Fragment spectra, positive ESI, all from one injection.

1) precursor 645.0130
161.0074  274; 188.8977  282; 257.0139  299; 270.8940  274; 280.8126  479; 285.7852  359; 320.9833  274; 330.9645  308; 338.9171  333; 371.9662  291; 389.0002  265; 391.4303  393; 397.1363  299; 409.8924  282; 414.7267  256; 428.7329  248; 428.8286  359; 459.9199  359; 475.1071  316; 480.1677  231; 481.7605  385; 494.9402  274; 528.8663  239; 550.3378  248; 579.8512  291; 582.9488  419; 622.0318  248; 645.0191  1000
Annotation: Reads as inorganic or metal-containing ion. It comes off at 223 s.

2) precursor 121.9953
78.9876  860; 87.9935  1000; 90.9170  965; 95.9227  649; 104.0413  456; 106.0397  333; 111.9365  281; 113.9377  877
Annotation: Reads as inorganic or metal-containing ion. It comes off at 231 s.

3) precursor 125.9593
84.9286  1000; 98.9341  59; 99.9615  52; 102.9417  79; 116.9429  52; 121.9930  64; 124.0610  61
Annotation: Reads as inorganic or metal-containing ion. It comes off at 284 s.

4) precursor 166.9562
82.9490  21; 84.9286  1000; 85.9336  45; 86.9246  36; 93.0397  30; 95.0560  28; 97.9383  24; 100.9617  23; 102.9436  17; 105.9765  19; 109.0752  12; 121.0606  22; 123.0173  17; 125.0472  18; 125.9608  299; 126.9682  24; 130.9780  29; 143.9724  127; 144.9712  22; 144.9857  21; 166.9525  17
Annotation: Reads as inorganic or metal-containing ion. It comes off at 294 s.

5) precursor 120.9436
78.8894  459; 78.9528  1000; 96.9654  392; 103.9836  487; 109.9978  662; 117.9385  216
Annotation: Reads as inorganic or metal-containing ion. It comes off at 315 s.

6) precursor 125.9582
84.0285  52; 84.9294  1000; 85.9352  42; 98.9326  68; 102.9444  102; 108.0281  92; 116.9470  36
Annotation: Reads as inorganic or metal-containing ion. This scan alone may not settle the call. It comes off at 336 s.

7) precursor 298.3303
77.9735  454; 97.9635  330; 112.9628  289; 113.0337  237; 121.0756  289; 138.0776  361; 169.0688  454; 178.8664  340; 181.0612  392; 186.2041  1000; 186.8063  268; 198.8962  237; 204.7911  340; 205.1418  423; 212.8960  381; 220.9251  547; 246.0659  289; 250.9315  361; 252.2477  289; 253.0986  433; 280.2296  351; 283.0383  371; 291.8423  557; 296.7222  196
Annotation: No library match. Formula: undetermined. It comes off at 349 s.

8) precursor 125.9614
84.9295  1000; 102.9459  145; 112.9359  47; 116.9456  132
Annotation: Reads as inorganic or metal-containing ion. It comes off at 353 s.

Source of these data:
Mass spectrometer: maXis
Run type: blank
Title: 20200205 FecalKit LCMS Evaluation
